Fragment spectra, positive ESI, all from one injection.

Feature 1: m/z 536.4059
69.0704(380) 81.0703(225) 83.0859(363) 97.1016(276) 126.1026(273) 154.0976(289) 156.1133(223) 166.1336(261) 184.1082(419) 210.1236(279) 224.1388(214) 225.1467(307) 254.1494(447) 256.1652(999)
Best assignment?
By mass alone: 166.1336 C9H16N3+, 156.1133 C7H14N3O+, 154.0976 C7H12N3O+, 126.1026 C6H12N3+, 97.1016 C7H13+, 83.0859 C6H11+, 81.0703 C6H9+, 69.0704 C5H9+. Eluted at 345 s.

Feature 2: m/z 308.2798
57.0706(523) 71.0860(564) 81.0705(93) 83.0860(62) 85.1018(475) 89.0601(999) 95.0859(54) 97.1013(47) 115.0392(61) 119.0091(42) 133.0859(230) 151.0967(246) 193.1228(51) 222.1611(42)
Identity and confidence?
By mass alone: 95.0859 C7H11+, 89.0601 C4H9O2+, 85.1018 C6H13+, 83.0860 C6H11+, 81.0705 C6H9+, 71.0860 C5H11+, 57.0706 C4H9+. Commonly read as 89.0601 (polyethylene glycol unit), though other structures fit. Eluted at 335 s.

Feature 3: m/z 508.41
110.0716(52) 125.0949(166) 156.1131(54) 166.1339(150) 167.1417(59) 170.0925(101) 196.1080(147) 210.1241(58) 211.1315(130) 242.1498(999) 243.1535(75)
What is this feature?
By mass alone: 170.0925 C7H12N3O2+, 166.1339 C9H16N3+, 156.1131 C7H14N3O+. Eluted at 339 s.

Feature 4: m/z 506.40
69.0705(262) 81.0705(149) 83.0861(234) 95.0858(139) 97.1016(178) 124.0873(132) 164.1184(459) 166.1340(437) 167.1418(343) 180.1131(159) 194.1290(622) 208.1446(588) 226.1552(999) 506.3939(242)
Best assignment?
By mass alone: 166.1340 C9H16N3+, 164.1184 C9H14N3+, 97.1016 C7H13+, 95.0858 C7H11+, 83.0861 C6H11+, 81.0705 C6H9+, 69.0705 C5H9+. Eluted at 344 s.

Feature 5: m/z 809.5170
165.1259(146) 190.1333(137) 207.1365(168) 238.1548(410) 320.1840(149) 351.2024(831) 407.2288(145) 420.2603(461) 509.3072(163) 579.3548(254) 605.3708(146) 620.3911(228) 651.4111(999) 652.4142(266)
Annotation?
No annotation. Eluted at 348 s.

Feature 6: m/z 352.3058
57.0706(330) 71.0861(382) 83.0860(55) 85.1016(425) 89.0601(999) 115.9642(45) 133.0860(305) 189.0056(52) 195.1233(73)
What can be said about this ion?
By mass alone: 89.0601 C4H9O2+, 85.1016 C6H13+, 83.0860 C6H11+, 71.0861 C5H11+, 57.0706 C4H9+. Commonly read as 89.0601 (polyethylene glycol unit), though other structures fit. Eluted at 338 s.

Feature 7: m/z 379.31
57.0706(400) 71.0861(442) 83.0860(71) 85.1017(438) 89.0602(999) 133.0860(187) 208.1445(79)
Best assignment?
By mass alone: 133.0860 C6H13O3+, 89.0602 C4H9O2+, 85.1017 C6H13+, 83.0860 C6H11+, 71.0861 C5H11+, 57.0706 C4H9+. Commonly read as 133.0860 (polyethylene glycol unit), 89.0602 (polyethylene glycol unit), though other structures fit. Eluted at 338 s.

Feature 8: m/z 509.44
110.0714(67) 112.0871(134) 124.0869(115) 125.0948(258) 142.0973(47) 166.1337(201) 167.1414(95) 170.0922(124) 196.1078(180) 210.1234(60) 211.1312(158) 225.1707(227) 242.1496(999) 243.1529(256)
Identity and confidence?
By mass alone: 170.0922 C7H12N3O2+, 166.1337 C9H16N3+, 124.0869 C6H10N3+, 112.0871 C5H10N3+, 110.0714 C5H8N3+. Eluted at 347 s.

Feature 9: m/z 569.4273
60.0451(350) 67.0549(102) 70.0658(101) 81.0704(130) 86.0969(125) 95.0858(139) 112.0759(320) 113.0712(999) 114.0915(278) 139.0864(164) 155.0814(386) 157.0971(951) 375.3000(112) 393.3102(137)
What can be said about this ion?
By mass alone: 114.0915 C6H12NO+, 113.0712 C5H9N2O+, 112.0759 C6H10NO+, 95.0858 C7H11+, 86.0969 C5H12N+, 81.0704 C6H9+, 70.0658 C4H8N+, 67.0549 C5H7+, 60.0451 C2H6NO+. Eluted at 339 s.

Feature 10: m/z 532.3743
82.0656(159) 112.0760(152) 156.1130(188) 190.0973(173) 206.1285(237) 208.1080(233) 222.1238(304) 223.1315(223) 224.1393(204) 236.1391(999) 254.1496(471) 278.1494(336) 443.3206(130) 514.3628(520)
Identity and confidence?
By mass alone: 156.1130 C7H14N3O+, 112.0760 C6H10NO+, 82.0656 C5H8N+. Eluted at 338 s.

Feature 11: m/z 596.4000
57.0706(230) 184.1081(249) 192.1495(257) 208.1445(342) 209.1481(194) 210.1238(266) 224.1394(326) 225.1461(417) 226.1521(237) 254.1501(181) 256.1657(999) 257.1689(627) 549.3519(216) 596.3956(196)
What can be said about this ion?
By mass alone: 57.0706 C4H9+. Eluted at 345 s.

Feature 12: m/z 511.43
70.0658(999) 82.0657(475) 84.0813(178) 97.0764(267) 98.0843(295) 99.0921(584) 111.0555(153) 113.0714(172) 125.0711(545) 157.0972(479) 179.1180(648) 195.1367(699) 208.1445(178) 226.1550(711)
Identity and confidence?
By mass alone: 125.0711 C6H9N2O+, 113.0714 C5H9N2O+, 111.0555 C5H7N2O+, 99.0921 C5H11N2+, 97.0764 C5H9N2+, 84.0813 C5H10N+, 82.0657 C5H8N+, 70.0658 C4H8N+. Commonly read as 84.0813 (lysine or pipecolate immonium), 70.0658 (proline immonium), though other structures fit. Eluted at 339 s.

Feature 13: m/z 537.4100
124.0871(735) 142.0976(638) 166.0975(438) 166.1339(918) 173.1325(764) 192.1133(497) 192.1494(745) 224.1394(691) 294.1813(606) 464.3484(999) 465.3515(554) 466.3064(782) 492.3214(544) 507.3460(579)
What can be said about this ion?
By mass alone: 173.1325 C13H17+, 166.1339 C9H16N3+, 166.0975 C8H12N3O+, 142.0976 C6H12N3O+, 124.0871 C6H10N3+. Eluted at 332 s.

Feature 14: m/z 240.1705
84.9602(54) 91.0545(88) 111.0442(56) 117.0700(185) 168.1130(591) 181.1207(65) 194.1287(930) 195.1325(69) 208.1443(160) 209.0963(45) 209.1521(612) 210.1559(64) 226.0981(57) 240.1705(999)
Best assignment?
By mass alone: 168.1130 C8H14N3O+, 117.0700 C9H9+, 111.0442 C6H7O2+, 91.0545 C7H7+. Eluted at 348 s.

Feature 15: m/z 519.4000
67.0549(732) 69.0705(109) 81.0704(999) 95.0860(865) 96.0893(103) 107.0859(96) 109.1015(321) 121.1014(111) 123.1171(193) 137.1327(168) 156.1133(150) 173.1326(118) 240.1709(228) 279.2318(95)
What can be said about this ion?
By mass alone: 173.1326 C13H17+, 156.1133 C7H14N3O+, 137.1327 C10H17+, 123.1171 C9H15+, 121.1014 C9H13+, 109.1015 C8H13+, 107.0859 C8H11+, 95.0860 C7H11+, 81.0704 C6H9+, 69.0705 C5H9+, 67.0549 C5H7+. Eluted at 345 s.

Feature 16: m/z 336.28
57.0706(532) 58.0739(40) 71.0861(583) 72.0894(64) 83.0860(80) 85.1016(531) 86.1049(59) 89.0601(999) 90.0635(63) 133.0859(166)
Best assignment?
By mass alone: 89.0601 C4H9O2+, 85.1016 C6H13+, 83.0860 C6H11+, 71.0861 C5H11+, 57.0706 C4H9+. Commonly read as 89.0601 (polyethylene glycol unit), though other structures fit. Eluted at 335 s.

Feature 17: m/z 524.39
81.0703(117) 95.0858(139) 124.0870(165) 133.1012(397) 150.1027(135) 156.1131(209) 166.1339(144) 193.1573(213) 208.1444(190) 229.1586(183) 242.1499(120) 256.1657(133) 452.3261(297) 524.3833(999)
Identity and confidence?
By mass alone: 166.1339 C9H16N3+, 156.1131 C7H14N3O+, 150.1027 C8H12N3+, 133.1012 C10H13+, 124.0870 C6H10N3+, 95.0858 C7H11+, 81.0703 C6H9+. Eluted at 341 s.

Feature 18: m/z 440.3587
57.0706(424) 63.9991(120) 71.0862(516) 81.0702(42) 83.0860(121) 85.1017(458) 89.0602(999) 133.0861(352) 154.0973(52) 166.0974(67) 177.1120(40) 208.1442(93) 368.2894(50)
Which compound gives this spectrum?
By mass alone: 166.0974 C8H12N3O+, 154.0973 C7H12N3O+, 133.0861 C6H13O3+, 89.0602 C4H9O2+, 85.1017 C6H13+, 83.0860 C6H11+, 71.0862 C5H11+, 57.0706 C4H9+. Commonly read as 133.0861 (polyethylene glycol unit), 89.0602 (polyethylene glycol unit), though other structures fit. Eluted at 333 s.

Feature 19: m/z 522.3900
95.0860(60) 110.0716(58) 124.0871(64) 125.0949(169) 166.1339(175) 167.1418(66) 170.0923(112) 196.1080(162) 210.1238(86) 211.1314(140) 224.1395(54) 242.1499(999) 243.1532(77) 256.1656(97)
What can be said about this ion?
By mass alone: 170.0923 C7H12N3O2+, 166.1339 C9H16N3+, 124.0871 C6H10N3+, 110.0716 C5H8N3+, 95.0860 C7H11+. Eluted at 338 s.

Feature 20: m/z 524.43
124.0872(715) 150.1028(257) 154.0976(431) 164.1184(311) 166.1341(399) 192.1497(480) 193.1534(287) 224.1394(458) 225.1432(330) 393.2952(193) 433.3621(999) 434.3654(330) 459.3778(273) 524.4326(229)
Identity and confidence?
By mass alone: 166.1341 C9H16N3+, 164.1184 C9H14N3+, 154.0976 C7H12N3O+, 150.1028 C8H12N3+, 124.0872 C6H10N3+. Eluted at 344 s.

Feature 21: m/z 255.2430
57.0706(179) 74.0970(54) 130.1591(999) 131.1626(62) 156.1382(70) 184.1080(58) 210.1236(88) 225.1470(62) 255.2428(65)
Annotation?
By mass alone: 130.1591 C8H20N+, 74.0970 C4H12N+, 57.0706 C4H9+. Eluted at 333 s.

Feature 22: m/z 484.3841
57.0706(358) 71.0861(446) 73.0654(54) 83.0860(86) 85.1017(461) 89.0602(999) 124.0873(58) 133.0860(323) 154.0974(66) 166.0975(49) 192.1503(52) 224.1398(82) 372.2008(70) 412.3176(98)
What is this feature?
By mass alone: 154.0974 C7H12N3O+, 133.0860 C6H13O3+, 89.0602 C4H9O2+, 85.1017 C6H13+, 83.0860 C6H11+, 73.0654 C4H9O+, 71.0861 C5H11+, 57.0706 C4H9+. Commonly read as 133.0860 (polyethylene glycol unit), 89.0602 (polyethylene glycol unit), though other structures fit. Eluted at 336 s.

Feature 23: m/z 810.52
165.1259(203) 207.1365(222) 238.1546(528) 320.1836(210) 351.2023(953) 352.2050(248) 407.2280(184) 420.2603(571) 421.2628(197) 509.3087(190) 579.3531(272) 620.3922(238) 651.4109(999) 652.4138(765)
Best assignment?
No annotation. Eluted at 347 s.

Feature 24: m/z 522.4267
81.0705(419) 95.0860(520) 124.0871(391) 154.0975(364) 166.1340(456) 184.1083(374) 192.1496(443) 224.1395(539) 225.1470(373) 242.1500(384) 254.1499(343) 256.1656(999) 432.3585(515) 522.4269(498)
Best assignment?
By mass alone: 166.1340 C9H16N3+, 154.0975 C7H12N3O+, 124.0871 C6H10N3+, 95.0860 C7H11+, 81.0705 C6H9+. Eluted at 342 s.

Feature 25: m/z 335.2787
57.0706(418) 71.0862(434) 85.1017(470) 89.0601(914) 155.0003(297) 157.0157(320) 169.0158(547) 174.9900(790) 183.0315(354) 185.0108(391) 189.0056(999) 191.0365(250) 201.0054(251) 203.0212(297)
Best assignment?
By mass alone: 89.0601 C4H9O2+, 85.1017 C6H13+, 71.0862 C5H11+, 57.0706 C4H9+. Commonly read as 89.0601 (polyethylene glycol unit), though other structures fit. Eluted at 341 s.

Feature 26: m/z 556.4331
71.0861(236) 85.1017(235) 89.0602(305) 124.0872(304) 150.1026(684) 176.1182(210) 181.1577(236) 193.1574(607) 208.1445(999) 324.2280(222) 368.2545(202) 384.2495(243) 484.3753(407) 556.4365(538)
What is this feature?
By mass alone: 150.1026 C8H12N3+, 124.0872 C6H10N3+, 89.0602 C4H9O2+, 85.1017 C6H13+, 71.0861 C5H11+. Commonly read as 89.0602 (polyethylene glycol unit), though other structures fit. Eluted at 337 s.

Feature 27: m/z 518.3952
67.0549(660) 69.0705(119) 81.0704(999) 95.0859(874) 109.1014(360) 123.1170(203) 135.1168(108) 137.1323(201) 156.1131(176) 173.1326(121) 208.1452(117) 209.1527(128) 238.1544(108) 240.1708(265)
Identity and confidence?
By mass alone: 173.1326 C13H17+, 156.1131 C7H14N3O+, 137.1323 C10H17+, 135.1168 C10H15+, 123.1170 C9H15+, 109.1014 C8H13+, 95.0859 C7H11+, 81.0704 C6H9+, 69.0705 C5H9+, 67.0549 C5H7+. Eluted at 343 s.

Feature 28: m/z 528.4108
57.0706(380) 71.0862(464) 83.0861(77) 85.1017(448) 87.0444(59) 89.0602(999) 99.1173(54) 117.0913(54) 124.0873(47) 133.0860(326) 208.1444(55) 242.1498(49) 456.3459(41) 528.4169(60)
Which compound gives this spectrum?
By mass alone: 133.0860 C6H13O3+, 117.0913 C6H13O2+, 99.1173 C7H15+, 89.0602 C4H9O2+, 87.0444 C4H7O2+, 85.1017 C6H13+, 83.0861 C6H11+, 71.0862 C5H11+, 57.0706 C4H9+. Commonly read as 133.0860 (polyethylene glycol unit), 89.0602 (polyethylene glycol unit), though other structures fit. Eluted at 337 s.

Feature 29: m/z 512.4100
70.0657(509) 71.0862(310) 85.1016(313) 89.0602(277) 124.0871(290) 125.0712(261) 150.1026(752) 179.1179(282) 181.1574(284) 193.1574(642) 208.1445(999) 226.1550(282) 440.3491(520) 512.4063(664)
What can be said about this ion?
By mass alone: 150.1026 C8H12N3+, 125.0712 C6H9N2O+, 124.0871 C6H10N3+, 89.0602 C4H9O2+, 85.1016 C6H13+, 71.0862 C5H11+, 70.0657 C4H8N+. Commonly read as 89.0602 (polyethylene glycol unit), 70.0657 (proline immonium), though other structures fit. Eluted at 337 s.

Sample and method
Species: Euphorbiaceae
Acquired on: Q-Exactive Plus
Preparation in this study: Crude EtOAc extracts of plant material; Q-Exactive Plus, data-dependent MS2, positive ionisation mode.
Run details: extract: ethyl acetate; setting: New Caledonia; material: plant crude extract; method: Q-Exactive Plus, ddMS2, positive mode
Dataset: New Caledonian Euphorbiaceae part1
MassIVE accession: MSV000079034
